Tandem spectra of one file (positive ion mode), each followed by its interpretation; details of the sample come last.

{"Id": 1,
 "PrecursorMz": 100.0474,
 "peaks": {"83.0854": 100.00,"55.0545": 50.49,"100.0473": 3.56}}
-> Best ion formula, uncertain: C5H7O2+. The selected precursor is its M+1 isotope peak. RT 7.0 min.

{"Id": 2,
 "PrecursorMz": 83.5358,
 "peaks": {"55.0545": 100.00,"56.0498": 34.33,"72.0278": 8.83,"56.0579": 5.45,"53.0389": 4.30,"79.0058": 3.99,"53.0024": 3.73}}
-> Unknown. RT 7.0 min.

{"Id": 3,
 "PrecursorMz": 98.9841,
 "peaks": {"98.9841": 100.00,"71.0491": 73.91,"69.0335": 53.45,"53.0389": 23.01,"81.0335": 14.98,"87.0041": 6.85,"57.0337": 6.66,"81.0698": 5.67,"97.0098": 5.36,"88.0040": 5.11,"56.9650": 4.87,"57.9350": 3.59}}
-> No annotation. RT 7.0 min.

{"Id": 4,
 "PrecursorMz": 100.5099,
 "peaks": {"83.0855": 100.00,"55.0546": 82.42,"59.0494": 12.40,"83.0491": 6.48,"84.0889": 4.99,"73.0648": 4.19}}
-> No annotation. RT 7.0 min.

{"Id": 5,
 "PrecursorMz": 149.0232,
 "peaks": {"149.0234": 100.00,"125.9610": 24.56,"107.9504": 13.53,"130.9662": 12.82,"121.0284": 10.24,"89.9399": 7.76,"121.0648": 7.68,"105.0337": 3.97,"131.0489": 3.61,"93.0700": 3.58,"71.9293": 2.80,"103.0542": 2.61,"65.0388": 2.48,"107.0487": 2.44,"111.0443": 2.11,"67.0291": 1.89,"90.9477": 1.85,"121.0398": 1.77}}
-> Likely inorganic or metal-containing ion. Estimated probability 0.80. RT 7.1 min.

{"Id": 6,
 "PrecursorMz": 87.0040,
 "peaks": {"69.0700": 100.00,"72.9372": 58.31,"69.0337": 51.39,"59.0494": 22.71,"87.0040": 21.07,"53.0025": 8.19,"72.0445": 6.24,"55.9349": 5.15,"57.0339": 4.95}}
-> Not annotated. RT 7.1 min.

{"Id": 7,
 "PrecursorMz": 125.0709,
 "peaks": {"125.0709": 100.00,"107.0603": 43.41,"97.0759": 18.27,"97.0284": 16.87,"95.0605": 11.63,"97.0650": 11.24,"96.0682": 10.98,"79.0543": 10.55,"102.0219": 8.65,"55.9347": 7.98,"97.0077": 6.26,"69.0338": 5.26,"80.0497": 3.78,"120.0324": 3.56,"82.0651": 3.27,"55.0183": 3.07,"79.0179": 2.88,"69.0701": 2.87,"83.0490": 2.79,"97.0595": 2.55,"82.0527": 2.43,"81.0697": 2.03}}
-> C6H9N2O+; most likely C6H8N2O as [M+H]+. No structure assigned. Estimated probability 0.82. RT 7.1 min.
Possible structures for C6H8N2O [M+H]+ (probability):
  2-pyrazin-2-ylethanol, OCCc1cnccn1, p=0.14
  3-(1H-imidazol-5-yl)prop-2-en-1-ol, OCC=Cc1cnc[nH]1, p=0.08
  something else, p=0.78
Peak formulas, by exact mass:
  55.0183: C3H3O+
  69.0338: C4H5O+
  69.0701: C5H9+
  79.0179: C5H3O+
  80.0497: C5H6N+
  82.0651: C5H8N+
  83.0490: C5H7O+
  95.0605: C5H7N2+
  97.0759: C5H9N2+
  107.0603: C6H7N2+
  125.0709: precursor

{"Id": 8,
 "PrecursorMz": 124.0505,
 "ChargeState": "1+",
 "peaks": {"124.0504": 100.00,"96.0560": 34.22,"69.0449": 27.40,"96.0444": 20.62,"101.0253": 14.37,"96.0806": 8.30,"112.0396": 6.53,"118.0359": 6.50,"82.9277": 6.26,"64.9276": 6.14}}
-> Composition C5H6N3O+; not identified further. RT 7.1 min.

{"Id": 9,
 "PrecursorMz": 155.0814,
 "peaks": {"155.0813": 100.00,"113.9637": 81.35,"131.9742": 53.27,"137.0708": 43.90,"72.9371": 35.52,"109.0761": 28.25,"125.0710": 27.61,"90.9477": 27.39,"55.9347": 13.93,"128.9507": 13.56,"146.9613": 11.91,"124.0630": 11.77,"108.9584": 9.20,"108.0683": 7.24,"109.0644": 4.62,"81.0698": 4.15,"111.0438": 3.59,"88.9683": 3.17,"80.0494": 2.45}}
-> C7H11N2O2+; most likely C7H10N2O2 as [M+H]+. No structure assigned. Much of the strong signal is not assigned to this ion. RT 7.1 min.

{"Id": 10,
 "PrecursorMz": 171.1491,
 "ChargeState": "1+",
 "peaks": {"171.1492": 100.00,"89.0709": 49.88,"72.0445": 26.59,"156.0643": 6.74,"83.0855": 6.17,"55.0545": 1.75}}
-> C9H19N2O+; most likely C9H18N2O as [M+H]+. No structure assigned. Estimated probability 0.90. RT 7.1 min.
Possible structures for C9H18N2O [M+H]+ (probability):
  3-Cyclohexyl-1,1-dimethylurea, CN(C)C(=O)NC1CCCCC1, p=0.28
  something else, p=0.72
Peak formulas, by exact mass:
  72.0445: C3H6NO+
  83.0855: C6H11+
  89.0709: C3H9N2O+
  171.1492: precursor

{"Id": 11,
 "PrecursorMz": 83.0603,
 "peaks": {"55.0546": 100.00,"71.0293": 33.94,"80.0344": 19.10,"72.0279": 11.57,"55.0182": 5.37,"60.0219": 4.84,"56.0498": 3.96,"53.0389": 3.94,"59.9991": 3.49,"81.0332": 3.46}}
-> C4H7N2+; most likely C4H6N2 as [M+H]+. No structure assigned. RT 7.1 min.

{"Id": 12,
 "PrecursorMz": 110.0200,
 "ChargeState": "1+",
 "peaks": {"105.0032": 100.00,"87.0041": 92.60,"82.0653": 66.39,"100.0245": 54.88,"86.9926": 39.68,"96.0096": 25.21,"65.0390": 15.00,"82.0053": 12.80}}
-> Low-mass fragments fit 65.0390 C5H5+. RT 7.1 min.

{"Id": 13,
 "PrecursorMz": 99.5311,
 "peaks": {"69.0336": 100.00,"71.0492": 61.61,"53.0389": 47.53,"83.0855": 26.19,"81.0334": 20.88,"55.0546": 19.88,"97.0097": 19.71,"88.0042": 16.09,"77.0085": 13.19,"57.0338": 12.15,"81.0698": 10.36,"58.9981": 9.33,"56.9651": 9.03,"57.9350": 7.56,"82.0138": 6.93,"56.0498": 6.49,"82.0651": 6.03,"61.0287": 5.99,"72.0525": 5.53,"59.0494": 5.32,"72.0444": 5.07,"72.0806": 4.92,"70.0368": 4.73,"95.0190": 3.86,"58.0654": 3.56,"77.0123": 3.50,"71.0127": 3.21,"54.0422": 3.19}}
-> Not annotated. RT 7.1 min.

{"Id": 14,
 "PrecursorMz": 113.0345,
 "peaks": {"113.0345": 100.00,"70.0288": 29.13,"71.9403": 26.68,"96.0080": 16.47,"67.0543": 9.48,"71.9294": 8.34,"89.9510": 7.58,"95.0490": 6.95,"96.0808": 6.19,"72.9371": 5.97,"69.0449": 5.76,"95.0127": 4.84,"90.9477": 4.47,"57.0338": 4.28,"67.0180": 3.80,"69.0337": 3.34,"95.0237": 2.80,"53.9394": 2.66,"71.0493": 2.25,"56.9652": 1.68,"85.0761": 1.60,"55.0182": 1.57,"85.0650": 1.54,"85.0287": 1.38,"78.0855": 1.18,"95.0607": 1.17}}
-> C4H5N2O2+; most likely C4H4N2O2 as [M+H]+. No structure assigned. RT 7.1 min.

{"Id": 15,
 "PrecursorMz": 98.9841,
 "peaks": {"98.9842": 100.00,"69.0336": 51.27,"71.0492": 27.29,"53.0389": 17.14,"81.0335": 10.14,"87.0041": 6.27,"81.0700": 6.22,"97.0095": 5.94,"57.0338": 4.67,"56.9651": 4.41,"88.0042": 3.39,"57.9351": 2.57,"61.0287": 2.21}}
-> No annotation. RT 7.1 min.

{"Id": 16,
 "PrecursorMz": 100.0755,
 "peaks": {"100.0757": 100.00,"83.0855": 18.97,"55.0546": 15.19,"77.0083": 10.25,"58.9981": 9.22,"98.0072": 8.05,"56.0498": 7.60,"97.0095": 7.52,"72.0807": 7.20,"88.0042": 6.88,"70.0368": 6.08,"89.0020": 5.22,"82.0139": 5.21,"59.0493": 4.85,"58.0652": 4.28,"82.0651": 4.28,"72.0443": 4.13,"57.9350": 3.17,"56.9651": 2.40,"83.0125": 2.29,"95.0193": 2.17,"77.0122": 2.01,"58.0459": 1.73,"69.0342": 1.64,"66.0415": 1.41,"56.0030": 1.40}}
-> Composition C5H10NO+; not identified further. RT 7.2 min.

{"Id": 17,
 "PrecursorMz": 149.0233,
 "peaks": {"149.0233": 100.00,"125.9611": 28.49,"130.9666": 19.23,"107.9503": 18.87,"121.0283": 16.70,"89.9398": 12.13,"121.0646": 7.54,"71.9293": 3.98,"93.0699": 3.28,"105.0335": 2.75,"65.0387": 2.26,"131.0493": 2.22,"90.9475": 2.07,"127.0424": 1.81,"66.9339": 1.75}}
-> Likely inorganic or metal-containing ion. Estimated probability 0.80. RT 7.2 min.

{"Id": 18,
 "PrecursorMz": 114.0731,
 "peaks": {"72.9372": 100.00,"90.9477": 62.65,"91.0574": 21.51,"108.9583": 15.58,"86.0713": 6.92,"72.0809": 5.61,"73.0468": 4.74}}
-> No annotation. RT 7.2 min.

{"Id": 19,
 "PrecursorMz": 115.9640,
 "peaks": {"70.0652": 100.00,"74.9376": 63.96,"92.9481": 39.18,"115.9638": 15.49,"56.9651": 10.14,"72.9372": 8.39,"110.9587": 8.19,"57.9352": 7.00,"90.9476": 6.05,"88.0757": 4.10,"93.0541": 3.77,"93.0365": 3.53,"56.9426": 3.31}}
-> Probably not a sample metabolite as such: nickel adduct ion, NiC2H4NO+. A better scan would help confirm this. Estimated probability 0.79. RT 7.2 min.

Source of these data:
Species: Homo sapiens
Preparation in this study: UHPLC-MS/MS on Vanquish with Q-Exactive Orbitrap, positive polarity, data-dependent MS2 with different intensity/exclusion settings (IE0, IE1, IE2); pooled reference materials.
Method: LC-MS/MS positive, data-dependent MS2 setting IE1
Material: breast milk
Study: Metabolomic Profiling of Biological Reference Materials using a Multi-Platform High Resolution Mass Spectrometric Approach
